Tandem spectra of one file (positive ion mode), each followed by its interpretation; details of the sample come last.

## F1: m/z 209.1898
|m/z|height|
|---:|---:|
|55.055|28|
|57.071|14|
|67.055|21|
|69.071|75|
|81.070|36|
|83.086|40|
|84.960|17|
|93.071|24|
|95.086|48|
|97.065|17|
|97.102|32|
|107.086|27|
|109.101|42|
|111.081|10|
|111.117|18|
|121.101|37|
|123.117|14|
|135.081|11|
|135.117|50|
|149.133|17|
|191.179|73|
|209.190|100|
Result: Ion C14H25O+, likely [M+H-H2O]+ of C14H26O2; structure open. Likely class: Fatty Acyls. tR 5.4 min.
Peaks: m/z 55.055 C4H7+; m/z 57.071 C4H9+; m/z 67.055 C5H7+; m/z 69.071 C5H9+; m/z 81.070 C6H9+; m/z 83.086 C6H11+; m/z 93.071 C7H9+; m/z 95.086 C7H11+; m/z 97.065 C6H9O+; m/z 97.102 C7H13+; m/z 107.086 C8H11+; m/z 109.101 C8H13+; m/z 111.081 C7H11O+ loss of C7H14; m/z 111.117 C8H15+ loss of C6H10O; m/z 121.101 C9H13+ loss of C5H12O; m/z 123.117 C9H15+ loss of C5H10O; m/z 135.117 C10H15+ loss of C4H10O; m/z 149.133 C11H17+ loss of C3H8O; m/z 191.179 C14H23+ loss of H2O; m/z 209.190 C14H25O+ precursor

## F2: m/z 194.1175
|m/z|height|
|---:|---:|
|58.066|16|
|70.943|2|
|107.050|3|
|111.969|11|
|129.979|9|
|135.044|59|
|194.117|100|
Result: Tentatively (4-carboxyphenyl)methyl-trimethylazanium, C[N+](C)(C)Cc1ccc(C(=O)O)cc1 (C11H16NO2, [M]+). tR 5.5 min.
Peaks: m/z 58.066 C3H8N+; m/z 107.050 C7H7O+ loss of C4H9NO; m/z 135.044 C8H7O2+ loss of C3H9N; m/z 194.117 C11H16NO2+ precursor
Possible structures for C11H16NO2 [M]+ (probability): 0.58 (4-carboxyphenyl)methyl-trimethylazanium, C[N+](C)(C)Cc1ccc(C(=O)O)cc1; 0.06 (3-carboxyphenyl)methyl-trimethylazanium, C[N+](C)(C)Cc1cccc(C(=O)O)c1; 0.36 none of these

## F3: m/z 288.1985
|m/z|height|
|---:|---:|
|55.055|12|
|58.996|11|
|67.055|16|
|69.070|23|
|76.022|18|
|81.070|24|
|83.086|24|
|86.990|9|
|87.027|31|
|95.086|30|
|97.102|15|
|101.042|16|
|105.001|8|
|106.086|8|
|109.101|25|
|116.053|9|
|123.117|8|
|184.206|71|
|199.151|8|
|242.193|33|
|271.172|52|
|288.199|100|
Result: Tentatively 2-undecyl-1,3-thiazolidine-4-carboxylic Acid, CCCCCCCCCCCC1NC(C(=O)O)CS1 or a related isomer (C15H29NO2S, [M+H]+). tR 5.5 min.
Peaks: m/z 55.055 C4H7+; m/z 58.996 C2H3S+; m/z 67.055 C5H7+; m/z 69.070 C5H9+; m/z 76.022 C2H6NS+; m/z 81.070 C6H9+; m/z 83.086 C6H11+; m/z 86.990 C3H3OS+; m/z 87.027 C4H7S+; m/z 95.086 C7H11+; m/z 97.102 C7H13+; m/z 101.042 C5H9S+; m/z 105.001 C3H5O2S+; m/z 106.086 C4H12NO2+; m/z 109.101 C8H13+; m/z 116.053 C5H10NS+; m/z 123.117 C9H15+; m/z 184.206 C12H26N+; m/z 199.151 C12H23S+ loss of C3H7NO2; m/z 242.193 C14H28NS+ loss of CH2O2; m/z 271.172 C15H27O2S+ loss of NH3; m/z 288.199 C15H30NO2S+ precursor
Possible structures for C15H29NO2S [M+H]+ (probability): 0.58 2-undecyl-1,3-thiazolidine-4-carboxylic Acid, CCCCCCCCCCCC1NC(C(=O)O)CS1; 0.10 2-undecan-2-yl-1,3-thiazolidine-4-carboxylic acid, CCCCCCCCCC(C)C1NC(C(=O)O)CS1; 0.32 none of these

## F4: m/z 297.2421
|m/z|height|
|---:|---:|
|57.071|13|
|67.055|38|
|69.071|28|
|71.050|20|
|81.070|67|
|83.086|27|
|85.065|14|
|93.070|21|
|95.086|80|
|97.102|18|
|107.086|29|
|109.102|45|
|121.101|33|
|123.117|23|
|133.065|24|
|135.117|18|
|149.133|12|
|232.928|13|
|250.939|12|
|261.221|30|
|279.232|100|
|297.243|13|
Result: Composition C18H33O3+; not identified further. tR 5.6 min.
Peaks: m/z 57.071 C4H9+; m/z 67.055 C5H7+; m/z 69.071 C5H9+; m/z 71.050 C4H7O+; m/z 81.070 C6H9+; m/z 83.086 C6H11+; m/z 85.065 C5H9O+; m/z 93.070 C7H9+; m/z 95.086 C7H11+; m/z 97.102 C7H13+; m/z 107.086 C8H11+; m/z 109.102 C8H13+; m/z 121.101 C9H13+; m/z 123.117 C9H15+; m/z 133.065 C9H9O+; m/z 135.117 C10H15+; m/z 149.133 C11H17+; m/z 297.243 C18H33O3+ precursor

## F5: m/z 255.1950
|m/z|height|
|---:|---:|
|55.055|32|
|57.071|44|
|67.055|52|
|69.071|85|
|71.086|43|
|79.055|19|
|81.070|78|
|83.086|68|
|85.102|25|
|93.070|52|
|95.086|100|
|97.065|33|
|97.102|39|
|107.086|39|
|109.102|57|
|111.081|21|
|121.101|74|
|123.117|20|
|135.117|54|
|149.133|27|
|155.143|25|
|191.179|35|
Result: Tentatively 14-methoxy-14-oxotetradecanoic acid, COC(=O)CCCCCCCCCCCCC(=O)O or a related isomer (C15H28O4, [M+H-H2O]+). tR 5.6 min.
Peaks: m/z 55.055 C4H7+; m/z 57.071 C4H9+; m/z 67.055 C5H7+; m/z 69.071 C5H9+; m/z 71.086 C5H11+; m/z 79.055 C6H7+; m/z 81.070 C6H9+; m/z 83.086 C6H11+; m/z 85.102 C6H13+; m/z 93.070 C7H9+; m/z 95.086 C7H11+; m/z 97.065 C6H9O+; m/z 97.102 C7H13+; m/z 107.086 C8H11+; m/z 109.102 C8H13+; m/z 111.081 C7H11O+; m/z 121.101 C9H13+; m/z 123.117 C9H15+; m/z 135.117 C10H15+; m/z 149.133 C11H17+; m/z 155.143 C10H19O+
Possible structures for C15H28O4 [M+H-H2O]+ (probability): 0.37 14-methoxy-14-oxotetradecanoic acid, COC(=O)CCCCCCCCCCCCC(=O)O; 0.63 none of these

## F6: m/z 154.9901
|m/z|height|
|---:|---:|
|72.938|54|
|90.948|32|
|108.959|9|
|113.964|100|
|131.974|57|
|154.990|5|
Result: Likely inorganic or metal-containing ion. tR 5.7 min.

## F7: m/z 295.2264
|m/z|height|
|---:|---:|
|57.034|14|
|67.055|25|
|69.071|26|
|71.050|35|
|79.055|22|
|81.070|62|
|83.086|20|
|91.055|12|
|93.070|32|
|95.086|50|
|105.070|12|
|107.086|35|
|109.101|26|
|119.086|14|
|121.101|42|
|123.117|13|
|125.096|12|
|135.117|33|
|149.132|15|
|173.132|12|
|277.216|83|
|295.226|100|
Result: Composition C18H31O3+; not identified further. tR 5.7 min.
Peaks: m/z 57.034 C3H5O+; m/z 67.055 C5H7+; m/z 69.071 C5H9+; m/z 71.050 C4H7O+; m/z 79.055 C6H7+; m/z 81.070 C6H9+; m/z 83.086 C6H11+; m/z 91.055 C7H7+; m/z 93.070 C7H9+; m/z 95.086 C7H11+; m/z 105.070 C8H9+; m/z 107.086 C8H11+; m/z 109.101 C8H13+; m/z 119.086 C9H11+; m/z 121.101 C9H13+; m/z 123.117 C9H15+; m/z 125.096 C8H13O+; m/z 135.117 C10H15+; m/z 149.132 C11H17+; m/z 295.226 C18H31O3+ precursor

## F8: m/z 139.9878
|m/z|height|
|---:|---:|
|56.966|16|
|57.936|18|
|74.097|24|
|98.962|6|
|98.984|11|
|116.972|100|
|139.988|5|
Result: Likely inorganic or metal-containing ion. tR 5.7 min.

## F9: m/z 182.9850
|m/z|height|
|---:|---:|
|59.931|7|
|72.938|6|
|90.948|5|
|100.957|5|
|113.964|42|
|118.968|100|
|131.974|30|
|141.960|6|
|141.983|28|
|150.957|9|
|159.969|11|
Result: Likely inorganic or metal-containing ion. tR 5.8 min.

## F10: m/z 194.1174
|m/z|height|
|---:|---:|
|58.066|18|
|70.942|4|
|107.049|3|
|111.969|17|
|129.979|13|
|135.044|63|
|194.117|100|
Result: Tentatively (4-carboxyphenyl)methyl-trimethylazanium, C[N+](C)(C)Cc1ccc(C(=O)O)cc1 (C11H16NO2, [M]+). tR 5.8 min.
Peaks: m/z 58.066 C3H8N+; m/z 107.049 C7H7O+ loss of C4H9NO; m/z 135.044 C8H7O2+ loss of C3H9N; m/z 194.117 C11H16NO2+ precursor
Possible structures for C11H16NO2 [M]+ (probability): 0.57 (4-carboxyphenyl)methyl-trimethylazanium, C[N+](C)(C)Cc1ccc(C(=O)O)cc1; 0.06 (3-carboxyphenyl)methyl-trimethylazanium, C[N+](C)(C)Cc1cccc(C(=O)O)c1; 0.37 none of these

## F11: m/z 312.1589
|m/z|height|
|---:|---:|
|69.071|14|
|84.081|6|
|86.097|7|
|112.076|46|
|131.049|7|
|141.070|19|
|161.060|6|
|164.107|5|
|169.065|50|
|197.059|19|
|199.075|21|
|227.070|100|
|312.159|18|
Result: Likely Piperettine, O=C(C=CC=CC=Cc1ccc2c(c1)OCO2)N1CCCCC1 (C19H21NO3, [M+H]+). tR 5.8 min.
Peaks: m/z 69.071 C5H9+; m/z 84.081 C5H10N+ tetrahydropyridinium (piperidine type); m/z 86.097 C5H12N+ (*N1CCCCC1); m/z 112.076 C6H10NO+ (*C(=O)N1CCCCC1); m/z 131.049 C9H7O+; m/z 141.070 C11H9+; m/z 161.060 C10H9O2+; m/z 164.107 C10H14NO+ (*C=CC=CC(=O)N1CCCCC1); m/z 169.065 C12H9O+; m/z 197.059 C13H9O2+; m/z 199.075 C13H11O2+ (*C=CC=CC=Cc1ccc2c(c1)OCO2); m/z 227.070 C14H11O3+ (*C(=O)C=CC=CC=Cc1ccc2c(c1)OCO2); m/z 312.159 C19H22NO3+ precursor
Possible structures for C19H21NO3 [M+H]+ (probability): 0.72 Piperettine, O=C(C=CC=CC=Cc1ccc2c(c1)OCO2)N1CCCCC1; 0.28 none of these

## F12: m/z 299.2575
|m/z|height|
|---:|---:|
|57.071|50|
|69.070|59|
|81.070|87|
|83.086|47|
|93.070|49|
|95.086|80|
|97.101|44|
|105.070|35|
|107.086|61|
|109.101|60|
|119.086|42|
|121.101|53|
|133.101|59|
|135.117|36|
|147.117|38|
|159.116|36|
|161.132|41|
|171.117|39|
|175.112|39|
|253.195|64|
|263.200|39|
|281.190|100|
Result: Best ion formula, uncertain: C18H35O3+. tR 6.0 min.
Peaks: m/z 57.071 C4H9+; m/z 69.070 C5H9+; m/z 81.070 C6H9+; m/z 83.086 C6H11+; m/z 93.070 C7H9+; m/z 95.086 C7H11+; m/z 97.101 C7H13+; m/z 105.070 C8H9+; m/z 107.086 C8H11+; m/z 109.101 C8H13+; m/z 119.086 C9H11+; m/z 121.101 C9H13+; m/z 133.101 C10H13+; m/z 135.117 C10H15+; m/z 147.117 C11H15+; m/z 159.116 C12H15+; m/z 161.132 C12H17+

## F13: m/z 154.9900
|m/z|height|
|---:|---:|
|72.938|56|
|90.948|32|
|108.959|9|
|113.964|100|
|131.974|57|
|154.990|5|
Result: Likely inorganic or metal-containing ion. tR 6.0 min.

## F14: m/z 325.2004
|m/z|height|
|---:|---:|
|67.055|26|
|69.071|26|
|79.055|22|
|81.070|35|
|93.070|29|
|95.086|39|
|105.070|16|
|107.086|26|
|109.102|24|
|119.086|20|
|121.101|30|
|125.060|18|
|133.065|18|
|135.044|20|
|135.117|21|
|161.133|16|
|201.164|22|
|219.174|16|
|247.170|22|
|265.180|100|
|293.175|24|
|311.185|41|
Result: Ion C18H29O5+, likely [M+H]+ of C18H28O5; structure open. tR 6.1 min.
Peaks: m/z 67.055 C5H7+; m/z 69.071 C5H9+; m/z 79.055 C6H7+; m/z 81.070 C6H9+; m/z 93.070 C7H9+; m/z 95.086 C7H11+; m/z 105.070 C8H9+; m/z 107.086 C8H11+; m/z 109.102 C8H13+; m/z 119.086 C9H11+; m/z 121.101 C9H13+; m/z 125.060 C7H9O2+; m/z 133.065 C9H9O+; m/z 135.044 C8H7O2+; m/z 135.117 C10H15+; m/z 161.133 C12H17+; m/z 201.164 C15H21+; m/z 219.174 C15H23O+; m/z 247.170 C16H23O2+ loss of C2H6O3; m/z 265.180 C16H25O3+ loss of C2H4O2; m/z 293.175 C17H25O4+ loss of CH4O; m/z 311.185 C17H27O5+ loss of CH2
Possible structures for C18H28O5 [M+H]+ (probability): 0.10 3-(2,5-dioxo-4-undecylfuran-3-yl)propanoic acid, CCCCCCCCCCCC1=C(CCC(=O)O)C(=O)OC1=O; 0.10 CCCCCCCCCCCC1=C(CC(=O)OC)C(=O)OC1=O (in silico); 0.80 none of these

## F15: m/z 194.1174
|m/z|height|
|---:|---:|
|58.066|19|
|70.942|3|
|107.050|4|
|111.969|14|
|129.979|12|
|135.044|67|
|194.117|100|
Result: Tentatively (4-carboxyphenyl)methyl-trimethylazanium, C[N+](C)(C)Cc1ccc(C(=O)O)cc1 (C11H16NO2, [M]+). tR 6.1 min.
Peaks: m/z 58.066 C3H8N+; m/z 107.050 C7H7O+ loss of C4H9NO; m/z 135.044 C8H7O2+ loss of C3H9N; m/z 194.117 C11H16NO2+ precursor
Possible structures for C11H16NO2 [M]+ (probability): 0.58 (4-carboxyphenyl)methyl-trimethylazanium, C[N+](C)(C)Cc1ccc(C(=O)O)cc1; 0.06 (3-carboxyphenyl)methyl-trimethylazanium, C[N+](C)(C)Cc1cccc(C(=O)O)c1; 0.36 none of these

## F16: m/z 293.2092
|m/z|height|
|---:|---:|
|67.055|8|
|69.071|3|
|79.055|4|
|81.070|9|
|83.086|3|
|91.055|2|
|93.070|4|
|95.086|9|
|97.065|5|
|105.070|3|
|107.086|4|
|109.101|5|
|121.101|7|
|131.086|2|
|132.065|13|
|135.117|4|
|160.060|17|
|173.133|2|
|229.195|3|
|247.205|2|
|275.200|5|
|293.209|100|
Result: Best ion formula, uncertain: C16H30NaO3+. Another ion of the same compound would help confirm this. tR 6.2 min.
Peaks: m/z 67.055 C5H7+; m/z 69.071 C5H9+; m/z 79.055 C6H7+; m/z 81.070 C6H9+; m/z 83.086 C6H11+; m/z 91.055 C7H7+; m/z 93.070 C7H9+; m/z 95.086 C7H11+; m/z 97.065 C6H9O+; m/z 105.070 C8H9+; m/z 107.086 C8H11+; m/z 109.101 C8H13+; m/z 121.101 C9H13+; m/z 131.086 C10H11+; m/z 135.117 C10H15+; m/z 173.133 C13H17+; m/z 293.209 C16H30NaO3+ precursor

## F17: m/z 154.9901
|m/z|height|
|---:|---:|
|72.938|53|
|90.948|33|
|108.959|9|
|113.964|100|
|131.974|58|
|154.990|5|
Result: Likely inorganic or metal-containing ion. tR 6.4 min.

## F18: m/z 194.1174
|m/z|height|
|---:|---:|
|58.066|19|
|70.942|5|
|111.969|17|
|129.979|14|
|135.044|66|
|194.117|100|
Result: Tentatively (4-carboxyphenyl)methyl-trimethylazanium, C[N+](C)(C)Cc1ccc(C(=O)O)cc1 (C11H16NO2, [M]+). tR 6.5 min.
Peaks: m/z 58.066 C3H8N+; m/z 135.044 C8H7O2+ loss of C3H9N; m/z 194.117 C11H16NO2+ precursor
Possible structures for C11H16NO2 [M]+ (probability): 0.57 (4-carboxyphenyl)methyl-trimethylazanium, C[N+](C)(C)Cc1ccc(C(=O)O)cc1; 0.06 (3-carboxyphenyl)methyl-trimethylazanium, C[N+](C)(C)Cc1cccc(C(=O)O)c1; 0.37 none of these

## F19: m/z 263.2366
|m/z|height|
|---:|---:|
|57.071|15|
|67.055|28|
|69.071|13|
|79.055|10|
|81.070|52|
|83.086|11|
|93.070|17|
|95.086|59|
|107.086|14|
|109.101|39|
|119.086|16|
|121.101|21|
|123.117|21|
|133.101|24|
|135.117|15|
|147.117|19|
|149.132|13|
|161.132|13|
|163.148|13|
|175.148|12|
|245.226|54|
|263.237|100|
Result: Composition C18H31O+; not identified further. tR 6.5 min.
Peaks: m/z 57.071 C4H9+; m/z 67.055 C5H7+; m/z 69.071 C5H9+; m/z 79.055 C6H7+; m/z 81.070 C6H9+; m/z 83.086 C6H11+; m/z 93.070 C7H9+; m/z 95.086 C7H11+; m/z 107.086 C8H11+; m/z 109.101 C8H13+; m/z 119.086 C9H11+; m/z 121.101 C9H13+; m/z 123.117 C9H15+; m/z 133.101 C10H13+; m/z 135.117 C10H15+; m/z 147.117 C11H15+; m/z 149.132 C11H17+; m/z 161.132 C12H17+; m/z 163.148 C12H19+; m/z 175.148 C13H19+ loss of C5H12O; m/z 245.226 C18H29+ loss of H2O; m/z 263.237 C18H31O+ precursor

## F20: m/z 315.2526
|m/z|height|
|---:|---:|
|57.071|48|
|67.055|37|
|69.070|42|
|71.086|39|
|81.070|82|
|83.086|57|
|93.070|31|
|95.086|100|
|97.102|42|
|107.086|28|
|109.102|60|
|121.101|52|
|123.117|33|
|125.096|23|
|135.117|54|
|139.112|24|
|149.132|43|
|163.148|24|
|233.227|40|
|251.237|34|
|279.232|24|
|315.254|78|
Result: Tentatively Octadecanedioic acid, O=C(O)CCCCCCCCCCCCCCCCC(=O)O or a related isomer (C18H34O4, [M+H]+). tR 6.6 min.
Peaks: m/z 57.071 C4H9+; m/z 67.055 C5H7+; m/z 69.070 C5H9+; m/z 71.086 C5H11+; m/z 81.070 C6H9+; m/z 83.086 C6H11+; m/z 93.070 C7H9+; m/z 95.086 C7H11+; m/z 97.102 C7H13+; m/z 107.086 C8H11+; m/z 109.102 C8H13+; m/z 121.101 C9H13+; m/z 123.117 C9H15+; m/z 125.096 C8H13O+; m/z 135.117 C10H15+; m/z 139.112 C9H15O+; m/z 149.132 C11H17+; m/z 163.148 C12H19+; m/z 233.227 C17H29+ loss of CH6O4; m/z 251.237 C17H31O+ loss of CH2O2 + H2O; m/z 279.232 C18H31O2+ loss of 2 H2O; m/z 315.254 C18H35O4+ precursor
Possible structures for C18H34O4 [M+H]+ (probability): 0.60 Octadecanedioic acid, O=C(O)CCCCCCCCCCCCCCCCC(=O)O; 0.40 none of these

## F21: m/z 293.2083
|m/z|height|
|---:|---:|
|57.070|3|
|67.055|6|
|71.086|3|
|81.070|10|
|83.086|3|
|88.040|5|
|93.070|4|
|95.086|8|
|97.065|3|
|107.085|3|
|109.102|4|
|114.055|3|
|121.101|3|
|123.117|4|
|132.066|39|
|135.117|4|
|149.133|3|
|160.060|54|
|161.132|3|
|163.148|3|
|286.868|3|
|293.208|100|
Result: Small ions: 132.066 C5H10NO3+, 123.117 C9H15+, 109.102 C8H13+, 95.086 C7H11+, 93.070 C7H9+, 88.040 C3H6NO2+, 81.070 C6H9+, 71.086 C5H11+, 67.055 C5H7+, 57.070 C4H9+. No confident formula. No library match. tR 6.6 min.

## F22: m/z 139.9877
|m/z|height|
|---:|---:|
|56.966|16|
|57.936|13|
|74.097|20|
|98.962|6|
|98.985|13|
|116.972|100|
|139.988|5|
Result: Likely inorganic or metal-containing ion. tR 6.6 min.

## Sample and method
Sample origin: Homo sapiens
Acquired on: Q Exactive
Sample metadata: material: blood plasma; method: C18 reverse phase, positive mode, Q Exactive; clinical group: healthy; extract: methanol-water (4:1)
Data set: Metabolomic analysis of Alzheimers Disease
Tags: Alzheimer's, Plasma, CSF
